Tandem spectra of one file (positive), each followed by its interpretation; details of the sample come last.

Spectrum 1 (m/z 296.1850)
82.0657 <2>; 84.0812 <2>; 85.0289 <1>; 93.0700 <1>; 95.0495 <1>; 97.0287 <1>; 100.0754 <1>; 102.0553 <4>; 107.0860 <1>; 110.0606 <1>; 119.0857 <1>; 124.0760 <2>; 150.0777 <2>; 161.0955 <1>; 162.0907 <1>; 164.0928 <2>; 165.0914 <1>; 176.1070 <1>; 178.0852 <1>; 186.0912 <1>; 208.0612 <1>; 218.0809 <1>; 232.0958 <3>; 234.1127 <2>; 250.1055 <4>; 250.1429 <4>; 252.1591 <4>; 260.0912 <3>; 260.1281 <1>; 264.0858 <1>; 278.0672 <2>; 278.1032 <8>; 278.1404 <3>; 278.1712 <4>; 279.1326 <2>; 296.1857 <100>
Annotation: Ion formula probably C16H26NO4+. RT = 2.2 min

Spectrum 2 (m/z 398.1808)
157.1010 <21> = C12H13+; 159.0804 <20> = C11H11O+; 163.0755 <18> = C10H11O2+; 189.0908 <19> = C12H13O2+; 199.1119 <24> = C14H15O+; 211.1117 <22> = C15H15O+; 213.0913 <20> = C14H13O2+; 225.1277 <25> = C16H17O+; 227.1069 <29>; 229.1225 <25> = C15H17O2+; 245.1176 <18> = C15H17O3+; 255.1023 <18> = C16H15O3+; 255.1382 <22> = C17H19O2+; 257.1180 <24> = C16H17O3+; 271.0984 <34> = C16H15O4+; 271.1309 <32>; 281.1178 <28> = C18H17O3+; 289.1075 <28> = C16H17O5+; 289.1437 <19> = C17H21O4+; 299.0918 <30> = C17H15O5+; 299.1277 <57> = C18H19O4+; 301.1073 <21> = C17H17O5+; 317.1020 <67> = C17H17O6+; 317.1388 <70> = C18H21O5+; 327.1227 <25> = C19H19O5+; 334.1313 <20>; 335.1129 <47> = C17H19O7+; 335.1501 <39> = C18H23O6+; 345.0967 <60>; 345.1335 <94> = C19H21O6+; 363.1073 <100>; 363.1448 <93> = C19H23O7+; 380.1361 <26>; 381.1110 <66>; 381.1613 <63>; 398.1849 <48> = C19H28NO8+ precursor
Annotation: Likely formula C19H24O8 ([M+NH4]+, ion C19H28NO8+). RT = 3.9 min

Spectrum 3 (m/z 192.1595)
81.0707 <3>; 84.0449 <1>; 85.0289 <1>; 85.0650 <1>; 86.0607 <2>; 88.0762 <3>; 91.0547 <2>; 96.0812 <3>; 97.0650 <1>; 98.0605 <3>; 98.0969 <32> = C6H12N+; 99.0446 <2>; 100.0761 <3>; 102.0553 <2>; 109.0649 <2>; 112.0760 <1>; 112.1126 <1>; 113.0601 <5>; 114.0916 <4> = C6H12NO+; 116.1073 <15> = C6H14NO+; 118.0863 <1>; 119.0494 <45>; 128.0707 <2>; 132.0654 <1>; 132.1020 <1>; 134.1176 <1>; 138.1277 <3>; 146.0598 <1>; 146.0964 <2>; 156.1383 <25> = C9H18NO+; 160.0971 <4>; 164.0703 <1>; 174.0906 <2>; 174.1126 <4>; 174.1489 <87> = C9H20NO2+; 192.1595 <100> = C9H22NO3+ precursor
Annotation: [M+H]+ of C9H21NO3; best candidate, uncertain: Triisopropanolamine, CC(O)CN(CC(C)O)CC(C)O. Class: Organonitrogen compounds. RT = 0.9 min.
Ranked candidates for C9H21NO3 [M+H]+: Triisopropanolamine, CC(O)CN(CC(C)O)CC(C)O 0.70; not listed 0.30

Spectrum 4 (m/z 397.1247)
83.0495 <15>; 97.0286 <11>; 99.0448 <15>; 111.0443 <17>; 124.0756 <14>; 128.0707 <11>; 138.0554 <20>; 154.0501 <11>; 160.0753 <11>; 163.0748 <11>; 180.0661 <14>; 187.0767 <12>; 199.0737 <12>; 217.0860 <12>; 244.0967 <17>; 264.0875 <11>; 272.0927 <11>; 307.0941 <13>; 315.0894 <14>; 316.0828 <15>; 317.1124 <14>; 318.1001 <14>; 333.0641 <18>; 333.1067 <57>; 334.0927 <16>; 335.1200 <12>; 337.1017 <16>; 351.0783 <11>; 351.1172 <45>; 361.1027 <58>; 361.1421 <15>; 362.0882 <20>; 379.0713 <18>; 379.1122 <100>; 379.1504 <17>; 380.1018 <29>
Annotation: Neutral losses: H2O + NH3 to 362.0882. Small ions: 154.0501 C7H8NO3+, 138.0554 C7H8NO2+, 128.0707 C6H10NO2+, 111.0443 C6H7O2+, 99.0448 C5H7O2+, 97.0286 C5H5O2+, 83.0495 C5H7O+. No formula scored well. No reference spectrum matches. RT = 1.0 min

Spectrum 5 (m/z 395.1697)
83.0497 <17> = C5H7O+; 95.0493 <22> = C6H7O+; 105.0705 <17> = C8H9+; 109.0651 <17> = C7H9O+; 159.0809 <18> = C11H11O+; 171.1175 <15> = C13H15+; 173.0965 <17> = C12H13O+; 177.0917 <15> = C11H13O2+; 185.0965 <17> = C13H13O+; 187.1121 <15> = C13H15O+; 195.1177 <15> = C15H15+; 201.0914 <15> = C13H13O2+; 211.1115 <16> = C15H15O+; 213.0920 <17> = C14H13O2+; 215.1060 <21>; 241.1230 <16> = C16H17O2+; 257.1179 <16> = C16H17O3+; 267.1024 <16> = C17H15O3+; 271.1334 <20> = C17H19O3+; 285.1166 <25>; 285.1436 <25>; 289.1077 <18> = C16H17O5+; 303.1241 <15> = C17H19O5+; 313.1080 <16> = C18H17O5+; 313.1440 <31> = C19H21O4+; 317.1031 <17> = C17H17O6+; 331.1194 <33> = C18H19O6+; 331.1555 <29> = C19H23O5+; 341.1383 <17> = C20H21O5+; 349.1285 <21> = C18H21O7+; 359.1127 <16>; 359.1509 <36> = C20H23O6+; 377.1179 <42>; 377.1687 <34>; 378.1576 <19>; 395.1703 <100> = C20H27O8+ precursor
Annotation: Likely formula C20H26O8 ([M+H]+, ion C20H27O8+). RT = 4.4 min

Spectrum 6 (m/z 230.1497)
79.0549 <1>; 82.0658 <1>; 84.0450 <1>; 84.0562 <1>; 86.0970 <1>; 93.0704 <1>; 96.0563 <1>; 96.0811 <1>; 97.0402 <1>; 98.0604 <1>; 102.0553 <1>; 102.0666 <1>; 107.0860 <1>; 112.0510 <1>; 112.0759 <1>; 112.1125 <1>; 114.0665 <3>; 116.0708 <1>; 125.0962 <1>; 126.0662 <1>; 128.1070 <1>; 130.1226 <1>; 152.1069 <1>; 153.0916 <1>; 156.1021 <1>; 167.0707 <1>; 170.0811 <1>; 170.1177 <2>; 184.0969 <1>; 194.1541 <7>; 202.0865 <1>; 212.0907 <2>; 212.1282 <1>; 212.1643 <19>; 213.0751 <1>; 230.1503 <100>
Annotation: Small ions: 126.0662 C5H8N3O+, 114.0665 C4H8N3O+, 112.0510 C4H6N3O+, 102.0666 C3H8N3O+, 97.0402 C4H5N2O+, 96.0563 C4H6N3+, 93.0704 C7H9+, 84.0450 C4H6NO+. No formula scored well. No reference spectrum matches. RT = 2.7 min

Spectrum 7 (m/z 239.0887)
81.0706 <3> = C6H9+; 91.0546 <3> = C7H7+; 93.0705 <4> = C7H9+; 95.0496 <3> = C6H7O+; 95.0859 <3> = C7H11+; 99.0444 <2> = C5H7O2+; 105.0699 <4> = C8H9+; 107.0858 <4> = C8H11+; 109.0651 <3> = C7H9O+; 109.1017 <2> = C8H13+; 119.0858 <5> = C9H11+; 121.1014 <3> = C9H13+; 123.0806 <4> = C8H11O+; 133.0647 <3> = C9H9O+; 133.1013 <7>; 135.0804 <4> = C9H11O+; 137.0598 <3> = C8H9O2+; 137.0959 <4> = C9H13O+; 139.0755 <3> = C8H11O2+; 147.0804 <4> = C10H11O+; 147.1169 <4>; 151.0755 <3> = C9H11O2+; 151.1117 <5>; 161.0962 <7>; 163.0753 <3> = C10H11O2+; 165.0911 <4> = C10H13O2+; 175.0754 <3>; 175.1116 <9>; 179.0701 <4> = C10H11O3+; 179.1064 <8>; 193.0858 <5>; 193.1222 <6>; 203.1067 <8>; 221.0831 <3>; 221.1164 <10>; 239.0889 <100> = C10H16NaO5+ precursor
Annotation: Composition C10H16NaO5+; not identified further. This ion alone may not settle the call. RT = 4.7 min

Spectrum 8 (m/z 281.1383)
81.0705 <13> = C6H9+; 93.0705 <13> = C7H9+; 95.0495 <14> = C6H7O+; 99.0445 <16> = C5H7O2+; 105.0703 <15> = C8H9+; 107.0857 <14> = C8H11+; 109.0649 <18> = C7H9O+; 119.0858 <24> = C9H11+; 121.0651 <13> = C8H9O+; 123.0807 <14> = C8H11O+; 131.0856 <13> = C10H11+; 133.1014 <19> = C10H13+; 135.0805 <14> = C9H11O+; 145.1011 <16> = C11H13+; 147.0807 <15> = C10H11O+; 147.1169 <14> = C11H15+; 151.0753 <13> = C9H11O2+; 157.1012 <14> = C12H13+; 159.0921 <13>; 161.0961 <22> = C11H13O+; 171.1172 <16> = C13H15+; 173.0960 <13> = C12H13O+; 175.0755 <18> = C11H11O2+; 175.1120 <27> = C12H15O+; 179.1064 <13> = C11H15O2+; 187.0874 <13>; 189.0914 <19> = C12H13O2+; 189.1269 <25>; 199.1115 <17> = C14H15O+; 203.1068 <28> = C13H15O2+; 217.1221 <48> = C14H17O2+; 221.1168 <21>; 235.1325 <36>; 245.1171 <31> = C15H17O3+; 263.1281 <61> = C15H19O4+; 281.1376 <100> = C15H21O5+ precursor
Annotation: Likely formula C15H20O5 ([M+H]+, ion C15H21O5+). RT = 5.1 min

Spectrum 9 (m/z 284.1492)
83.0498 <3> = C5H7O+; 95.0497 <3> = C6H7O+; 105.0702 <4> = C8H9+; 112.0762 <3> = C6H10NO+; 124.0760 <7> = C7H10NO+; 126.0553 <4> = C6H8NO2+; 126.0663 <3>; 128.0711 <3> = C6H10NO2+; 138.0554 <3> = C7H8NO2+; 152.0704 <8> = C8H10NO2+; 164.0706 <3> = C9H10NO2+; 175.0756 <4> = C11H11O2+; 176.0714 <3>; 178.0859 <4> = C10H12NO2+; 192.0665 <3>; 194.0813 <3> = C10H12NO3+; 210.0761 <3> = C10H12NO4+; 220.0612 <5>; 220.0974 <6> = C12H14NO3+; 222.1125 <4> = C12H16NO3+; 224.0920 <5> = C11H14NO4+; 224.1284 <4> = C12H18NO3+; 225.0871 <4>; 238.0712 <6>; 238.1058 <8>; 238.1447 <4> = C13H20NO3+; 239.1033 <3>; 239.1499 <3>; 248.0946 <7>; 248.1029 <6>; 266.0663 <5>; 266.1028 <14>; 266.1409 <7>; 266.1739 <3>; 267.0974 <5>; 284.1506 <100> = C14H22NO5+ precursor
Annotation: Ion formula probably C14H22NO5+. RT = 1.1 min.
Ranked candidates for C14H21NO5 [M+H]+: Nc1ccc2c(c1)OCCOCCOCCOCCO2 0.10; not listed 0.90

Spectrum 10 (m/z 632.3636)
81.0704 <36> = C6H9+; 84.0449 <33> = C4H6NO+; 93.0704 <22> = C7H9+; 95.0496 <13> = C6H7O+; 95.0862 <29> = C7H11+; 96.0450 <38> = C5H6NO+; 97.0652 <16> = C6H9O+; 105.0703 <16> = C8H9+; 107.0492 <14> = C7H7O+; 107.0859 <35> = C8H11+; 109.0651 <42> = C7H9O+; 109.1013 <18> = C8H13+; 119.0857 <14> = C9H11+; 121.1016 <22> = C9H13+; 123.0802 <24> = C8H11O+; 125.0601 <17> = C7H9O2+; 133.1013 <19> = C10H13+; 137.0964 <13> = C9H13O+; 145.1014 <13> = C11H13+; 147.1168 <13> = C11H15+; 149.0964 <15> = C10H13O+; 159.1167 <15> = C12H15+; 165.0912 <38> = C10H13O2+; 177.0911 <17> = C11H13O2+; 194.1179 <18> = C11H16NO2+; 212.1287 <15> = C11H18NO3+; 254.1393 <26> = C13H20NO4+; 272.1489 <100>; 302.1594 <21>; 436.2710 <19> = C24H38NO6+; 454.2776 <13>; 516.3288 <15> = C27H48O9+•; 534.3405 <35>; 578.3294 <39> = C28H50O12+•; 596.3418 <82>; 614.3531 <60> = C31H52NO11+
Annotation: Ion formula probably C31H54NO12+. RT = 4.7 min

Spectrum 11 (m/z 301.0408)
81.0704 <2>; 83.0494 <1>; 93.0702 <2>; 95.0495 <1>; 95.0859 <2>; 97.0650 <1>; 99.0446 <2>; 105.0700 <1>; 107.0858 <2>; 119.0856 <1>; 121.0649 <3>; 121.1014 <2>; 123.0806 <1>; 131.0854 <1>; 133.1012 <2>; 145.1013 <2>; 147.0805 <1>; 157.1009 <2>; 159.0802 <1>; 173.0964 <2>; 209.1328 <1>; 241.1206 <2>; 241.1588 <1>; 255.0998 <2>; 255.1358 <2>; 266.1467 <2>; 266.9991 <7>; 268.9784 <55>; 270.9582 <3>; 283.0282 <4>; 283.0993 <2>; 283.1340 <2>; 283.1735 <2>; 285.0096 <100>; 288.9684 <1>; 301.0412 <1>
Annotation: Likely siloxane background ion. RT = 6.1 min

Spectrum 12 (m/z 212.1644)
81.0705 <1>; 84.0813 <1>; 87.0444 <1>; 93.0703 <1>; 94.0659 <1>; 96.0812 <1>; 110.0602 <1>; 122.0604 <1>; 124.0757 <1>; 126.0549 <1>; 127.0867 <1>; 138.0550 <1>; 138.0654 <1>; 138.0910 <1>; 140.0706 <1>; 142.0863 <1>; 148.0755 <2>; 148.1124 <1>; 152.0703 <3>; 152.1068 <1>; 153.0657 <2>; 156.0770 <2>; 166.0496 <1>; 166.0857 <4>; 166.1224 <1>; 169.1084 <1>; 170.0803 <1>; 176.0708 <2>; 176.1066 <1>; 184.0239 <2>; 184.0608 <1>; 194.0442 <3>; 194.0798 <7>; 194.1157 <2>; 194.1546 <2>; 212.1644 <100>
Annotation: Ion formula probably C12H22NO2+. RT = 1.1 min

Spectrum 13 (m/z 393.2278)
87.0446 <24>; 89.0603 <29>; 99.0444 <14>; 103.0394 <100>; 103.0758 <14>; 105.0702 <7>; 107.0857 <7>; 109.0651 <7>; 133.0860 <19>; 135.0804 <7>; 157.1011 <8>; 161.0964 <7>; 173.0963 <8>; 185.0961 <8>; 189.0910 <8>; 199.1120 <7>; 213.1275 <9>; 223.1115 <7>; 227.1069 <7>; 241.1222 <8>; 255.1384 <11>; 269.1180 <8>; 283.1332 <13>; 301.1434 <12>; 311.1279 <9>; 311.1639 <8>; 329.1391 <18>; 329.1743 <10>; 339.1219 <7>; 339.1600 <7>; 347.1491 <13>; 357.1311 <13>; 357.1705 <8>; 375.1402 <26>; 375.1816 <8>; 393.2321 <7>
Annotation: Small ions: 157.1011 C12H13+, 133.0860 C6H13O3+, 109.0651 C7H9O+, 107.0857 C8H11+, 105.0702 C8H9+, 103.0758 C5H11O2+, 103.0394 C4H7O3+, 99.0444 C5H7O2+, 89.0603 C4H9O2+, 87.0446 C4H7O2+. Often a marker: 133.0860 (polyethylene glycol unit), 89.0603 (polyethylene glycol unit); isomers are possible. Formula candidates: C22H33O6+, score 0.23. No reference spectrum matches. RT = 5.2 min

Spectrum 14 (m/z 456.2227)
99.0446 <22> = C5H7O2+; 109.0651 <20> = C7H9O+; 163.0757 <20> = C10H11O2+; 187.1120 <21> = C13H15O+; 199.1120 <22> = C14H15O+; 215.1067 <23> = C14H15O2+; 229.1232 <21> = C15H17O2+; 241.1229 <26> = C16H17O2+; 255.1382 <25>; 283.1330 <31>; 285.1485 <22>; 297.1491 <28> = C19H21O3+; 301.1440 <25>; 311.1284 <35> = C19H19O4+; 311.1651 <30> = C20H23O3+; 315.1230 <28>; 315.1603 <23> = C19H23O4+; 329.1386 <55> = C19H21O5+; 329.1753 <24> = C20H25O4+; 339.1224 <22> = C20H19O5+; 339.1598 <38> = C21H23O4+; 343.1184 <20> = C19H19O6+; 343.1543 <22> = C20H23O5+; 347.1500 <37> = C19H23O6+; 357.1330 <53> = C20H21O6+; 357.1707 <69> = C21H25O5+; 375.1411 <76>; 375.1853 <51>; 385.1274 <30>; 385.1687 <63>; 393.1515 <42>; 403.1291 <70>; 403.1841 <83> = C18H29NO9+•; 421.1420 <100>; 421.1894 <51>; 439.1576 <50>
Annotation: Composition C22H34NO9+; not identified further. RT = 5.0 min

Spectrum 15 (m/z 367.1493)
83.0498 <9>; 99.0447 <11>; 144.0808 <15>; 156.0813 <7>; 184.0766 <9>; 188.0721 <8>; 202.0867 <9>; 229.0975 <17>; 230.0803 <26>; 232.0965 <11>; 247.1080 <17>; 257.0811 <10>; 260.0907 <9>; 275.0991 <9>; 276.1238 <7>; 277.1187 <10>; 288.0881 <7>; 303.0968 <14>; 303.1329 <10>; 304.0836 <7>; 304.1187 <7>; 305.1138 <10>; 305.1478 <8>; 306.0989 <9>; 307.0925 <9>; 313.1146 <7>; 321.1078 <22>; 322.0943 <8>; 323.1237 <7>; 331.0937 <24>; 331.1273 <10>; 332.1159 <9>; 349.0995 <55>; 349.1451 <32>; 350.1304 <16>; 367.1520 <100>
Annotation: Likely formula C17H22N2O7 ([M+H]+, ion C17H23N2O7+). RT = 1.2 min

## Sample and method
Source given for the study: environmental samples
Instrument: Q Exactive
Preparation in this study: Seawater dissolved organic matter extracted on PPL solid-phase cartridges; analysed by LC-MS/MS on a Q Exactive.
Extract: PPL solid phase extraction
Material: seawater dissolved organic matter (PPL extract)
Setting: coastal survey (SMART)
Data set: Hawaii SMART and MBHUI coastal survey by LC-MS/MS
Tags: DOM, Hawaii, Non-targeted LC-MS/MS
